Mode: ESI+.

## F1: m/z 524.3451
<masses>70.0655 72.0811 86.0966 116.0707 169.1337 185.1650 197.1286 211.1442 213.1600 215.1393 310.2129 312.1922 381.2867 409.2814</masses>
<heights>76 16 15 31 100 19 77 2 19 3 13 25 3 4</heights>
<ann>"C4H8N+" "C4H10N+" "C5H12N+" "C5H10NO2+" "C9H17N2O+" "C10H21N2O+" "C10H17N2O2+" "" "C11H21N2O2+" "" "C16H28N3O3+" "C15H26N3O4+" "" "C21H37N4O4+"</ann>
Annotation: [M+H]+ of C26H45N5O6; a weak lead is CC(C)CC(NC(=O)C(N)C(C)C)C(=O)N1CCCC1C(=O)NC(C(=O)N1CCCC1C(=O)O)C(C)C or something close to it. Likely class: Polypeptides. Confidence 0.61. It comes off at 326 s.
Ranked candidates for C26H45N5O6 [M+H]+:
- 0.61 CC(C)CC(NC(=O)C(N)C(C)C)C(=O)N1CCCC1C(=O)NC(C(=O)N1CCCC1C(=O)O)C(C)C
- 0.03 CCC(C)C(NC(=O)C(N)C(C)C)C(=O)N1CCCC1C(=O)NC(C(=O)N1CCCC1C(=O)O)C(C)C (in silico)
- 0.36 other

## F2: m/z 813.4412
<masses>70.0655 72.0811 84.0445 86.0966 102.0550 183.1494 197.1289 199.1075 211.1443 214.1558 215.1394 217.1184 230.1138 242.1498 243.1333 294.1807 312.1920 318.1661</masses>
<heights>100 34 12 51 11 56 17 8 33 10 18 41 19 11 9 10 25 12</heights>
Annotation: Small ions: 102.0550 C4H8NO2+, 86.0966 C5H12N+, 84.0445 C4H6NO+, 72.0811 C4H10N+, 70.0655 C4H8N+. Commonly read as 86.0966 (leucine or isoleucine immonium), 70.0655 (proline immonium), though other structures fit. No formula scored well. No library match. It comes off at 322 s.

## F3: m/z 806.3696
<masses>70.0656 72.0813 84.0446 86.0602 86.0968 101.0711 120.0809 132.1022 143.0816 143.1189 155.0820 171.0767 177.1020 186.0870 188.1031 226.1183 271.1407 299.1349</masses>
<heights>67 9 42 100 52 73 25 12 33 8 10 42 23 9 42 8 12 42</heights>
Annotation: Small ions: 171.0767 C7H11N2O3+, 155.0820 C7H11N2O2+, 143.0816 C6H11N2O2+, 132.1022 C6H14NO2+, 120.0809 C8H10N+, 101.0711 C4H9N2O+, 86.0968 C5H12N+, 86.0602 C4H8NO+, 84.0446 C4H6NO+, 72.0813 C4H10N+, 70.0656 C4H8N+. Commonly read as 120.0809 (phenylalanine immonium), 86.0968 (leucine or isoleucine immonium), 84.0446 (glutamate or glutamine fragment), though other structures fit. No formula scored well. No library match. It comes off at 321 s.

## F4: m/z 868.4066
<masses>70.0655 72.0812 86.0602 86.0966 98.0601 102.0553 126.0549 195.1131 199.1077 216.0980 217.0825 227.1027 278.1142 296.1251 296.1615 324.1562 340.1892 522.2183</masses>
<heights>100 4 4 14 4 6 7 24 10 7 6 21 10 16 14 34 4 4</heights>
<ann>"C4H8N+" "" "" "C5H12N+" "C5H8NO+" "C4H8NO2+" "C6H8NO2+" "C10H15N2O2+" "C9H15N2O3+" "C8H14N3O4+" "" "C10H15N2O4+" "" "" "" "" "" ""</ann>
Annotation: C37H58N9O15+; most likely C37H57N9O15 as [M+H]+. No structure assigned. Likely class: Polypeptides. Confidence 0.87. It comes off at 325 s.

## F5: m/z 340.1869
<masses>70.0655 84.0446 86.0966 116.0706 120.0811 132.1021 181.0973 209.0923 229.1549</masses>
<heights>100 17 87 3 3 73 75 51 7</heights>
<ann>"C4H8N+" "C4H6NO+" "C5H12N+" "" "" "C6H14NO2+" "C9H13N2O2+" "C10H13N2O3+" "C11H21N2O3+"</ann>
Annotation: [M+H]+ of C16H25N3O5; a weak lead is CCC(C)C(NC(=O)C1CCC(=O)N1)C(=O)N1CCCC1C(=O)O or something close to it. Confidence 0.51. It comes off at 326 s.
Ranked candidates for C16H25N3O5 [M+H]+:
- 0.06 CCC(C)C(NC(=O)C1CCC(=O)N1)C(=O)N1CCCC1C(=O)O
- 0.03 CC(C)CC(NC(=O)C1CCCN1C(=O)C1CCC(=O)N1)C(=O)O (in silico)
- 0.03 CCC(C)C(NC(=O)C1CCCN1C(=O)C1CCC(=O)N1)C(=O)O (in silico)
- 0.88 other

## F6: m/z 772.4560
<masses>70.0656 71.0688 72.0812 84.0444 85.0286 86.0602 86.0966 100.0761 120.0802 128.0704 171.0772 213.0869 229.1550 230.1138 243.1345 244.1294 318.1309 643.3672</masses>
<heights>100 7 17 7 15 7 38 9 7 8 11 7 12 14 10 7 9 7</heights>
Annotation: Small ions: 120.0802 C8H10N+, 100.0761 C5H10NO+, 86.0966 C5H12N+, 86.0602 C4H8NO+, 85.0286 C4H5O2+, 84.0444 C4H6NO+, 72.0812 C4H10N+, 70.0656 C4H8N+. Commonly read as 86.0966 (leucine or isoleucine immonium), 70.0656 (proline immonium), though other structures fit. No formula scored well. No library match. It comes off at 325 s.

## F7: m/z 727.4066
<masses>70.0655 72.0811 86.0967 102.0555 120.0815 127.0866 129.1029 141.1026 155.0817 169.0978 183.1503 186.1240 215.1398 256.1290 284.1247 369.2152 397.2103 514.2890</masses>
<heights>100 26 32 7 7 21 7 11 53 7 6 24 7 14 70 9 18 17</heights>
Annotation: Small ions: 155.0817 C7H11N2O2+, 141.1026 C7H13N2O+, 129.1029 C6H13N2O+, 127.0866 C6H11N2O+, 120.0815 C8H10N+, 102.0555 C4H8NO2+, 86.0967 C5H12N+, 72.0811 C4H10N+, 70.0655 C4H8N+. Commonly read as 86.0967 (leucine or isoleucine immonium), 70.0655 (proline immonium), though other structures fit. No formula scored well. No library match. It comes off at 320 s.

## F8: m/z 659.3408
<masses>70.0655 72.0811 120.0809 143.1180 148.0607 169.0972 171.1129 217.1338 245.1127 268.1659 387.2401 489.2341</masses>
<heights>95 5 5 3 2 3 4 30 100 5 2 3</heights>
<ann>"C4H8N+" "C4H10N+" "C8H10N+" "" "" "" "C8H15N2O2+" "C13H17N2O+" "C10H17N2O5+" "C13H22N3O3+" "" ""</ann>
Annotation: Likely CC(NC(=O)C(N)C(C)C)C(=O)N1CCCC1C(=O)NC(Cc1ccccc1)C(=O)N1CCCC1C(=O)NC(CCC(=O)O)C(=O)O or a close isomer (C32H46N6O9, [M+H]+). Likely class: Carboxylic acids and derivatives. Confidence 0.74. It comes off at 323 s.
Ranked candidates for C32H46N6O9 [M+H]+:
- 0.74 CC(NC(=O)C(N)C(C)C)C(=O)N1CCCC1C(=O)NC(Cc1ccccc1)C(=O)N1CCCC1C(=O)NC(CCC(=O)O)C(=O)O
- 0.26 other

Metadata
Organism or sample type: Bacteroides thetaiotaomicron
Mass spectrometer: Q Exactive
Preparation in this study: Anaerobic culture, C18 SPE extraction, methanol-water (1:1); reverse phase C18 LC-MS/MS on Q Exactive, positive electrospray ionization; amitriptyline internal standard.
Extract: C18 SPE, methanol-water (1:1)
Strain: VPI-5482
Treatment: Ketchup extract
Medium: PSB
Method: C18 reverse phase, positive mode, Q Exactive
Time: 72 h
Study: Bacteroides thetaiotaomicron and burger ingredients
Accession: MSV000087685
